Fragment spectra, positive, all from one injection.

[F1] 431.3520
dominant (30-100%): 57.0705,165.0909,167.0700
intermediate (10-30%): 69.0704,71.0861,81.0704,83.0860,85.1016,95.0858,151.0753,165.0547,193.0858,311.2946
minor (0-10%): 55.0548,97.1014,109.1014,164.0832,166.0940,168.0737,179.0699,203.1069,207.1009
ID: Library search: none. Formula: undetermined. By mass alone: 109.1014 C8H13+, 97.1014 C7H13+, 95.0858 C7H11+, 85.1016 C6H13+, 83.0860 C6H11+, 81.0704 C6H9+, 71.0861 C5H11+, 69.0704 C5H9+, 57.0705 C4H9+, 55.0548 C4H7+. RT 534 s.

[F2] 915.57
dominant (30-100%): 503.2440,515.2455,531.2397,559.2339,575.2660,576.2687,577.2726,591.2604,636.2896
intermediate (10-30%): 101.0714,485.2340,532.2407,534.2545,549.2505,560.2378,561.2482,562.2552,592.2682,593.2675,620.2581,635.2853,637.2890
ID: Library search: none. Formula: undetermined. By mass alone: 101.0714 C4H9N2O+. RT 536 s.

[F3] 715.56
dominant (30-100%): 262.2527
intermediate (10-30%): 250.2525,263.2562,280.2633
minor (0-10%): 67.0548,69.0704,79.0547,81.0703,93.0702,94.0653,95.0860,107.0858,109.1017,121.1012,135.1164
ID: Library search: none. Formula: undetermined. By mass alone: 95.0860 C7H11+, 94.0653 C6H8N+, 93.0702 C7H9+, 81.0703 C6H9+, 67.0548 C5H7+. RT 537 s.

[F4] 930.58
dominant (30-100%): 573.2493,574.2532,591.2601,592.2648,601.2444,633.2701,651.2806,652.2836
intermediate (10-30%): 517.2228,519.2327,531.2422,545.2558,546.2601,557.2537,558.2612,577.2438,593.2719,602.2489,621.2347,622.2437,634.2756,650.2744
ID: Best ion formula, uncertain: C57H77N4O7+. What was isolated is the M+1 isotope of that ion. Estimated probability 0.73. RT 537 s.

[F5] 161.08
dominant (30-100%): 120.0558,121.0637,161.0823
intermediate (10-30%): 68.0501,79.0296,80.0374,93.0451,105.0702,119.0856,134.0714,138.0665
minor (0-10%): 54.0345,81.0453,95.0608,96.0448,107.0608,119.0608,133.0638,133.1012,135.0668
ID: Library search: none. Formula: undetermined. By mass alone: 107.0608 C6H7N2+, 96.0448 C5H6NO+, 95.0608 C5H7N2+, 93.0451 C5H5N2+, 79.0296 C4H3N2+, 68.0501 C4H6N+, 54.0345 C3H4N+. RT 538 s.

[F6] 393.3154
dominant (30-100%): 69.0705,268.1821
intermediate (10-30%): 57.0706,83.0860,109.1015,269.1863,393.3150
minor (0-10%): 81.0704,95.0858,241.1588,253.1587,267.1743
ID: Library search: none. Formula: undetermined. By mass alone: 109.1015 C8H13+, 95.0858 C7H11+, 83.0860 C6H11+, 81.0704 C6H9+, 69.0705 C5H9+, 57.0706 C4H9+. RT 538 s.

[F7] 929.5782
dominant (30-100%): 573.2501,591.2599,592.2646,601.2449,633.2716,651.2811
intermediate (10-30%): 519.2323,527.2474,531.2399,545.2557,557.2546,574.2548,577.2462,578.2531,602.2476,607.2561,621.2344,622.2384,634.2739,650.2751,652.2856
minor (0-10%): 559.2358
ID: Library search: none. Formula: undetermined. RT 538 s.

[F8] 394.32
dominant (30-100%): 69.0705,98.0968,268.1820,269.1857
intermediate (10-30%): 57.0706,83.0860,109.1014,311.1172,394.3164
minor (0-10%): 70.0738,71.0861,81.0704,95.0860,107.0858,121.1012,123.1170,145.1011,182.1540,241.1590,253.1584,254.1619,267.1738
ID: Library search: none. Formula: undetermined. By mass alone: 109.1014 C8H13+, 98.0968 C6H12N+, 95.0860 C7H11+, 83.0860 C6H11+, 81.0704 C6H9+, 69.0705 C5H9+, 57.0706 C4H9+. RT 538 s.

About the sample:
Organism or sample type: Euphorbiaceae
Acquired on: Q-Exactive Plus
Preparation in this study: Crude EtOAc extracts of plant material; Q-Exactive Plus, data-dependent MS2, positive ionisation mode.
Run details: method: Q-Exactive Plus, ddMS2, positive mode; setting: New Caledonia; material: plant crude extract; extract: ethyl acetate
Dataset: New Caledonian Euphorbiaceae part1
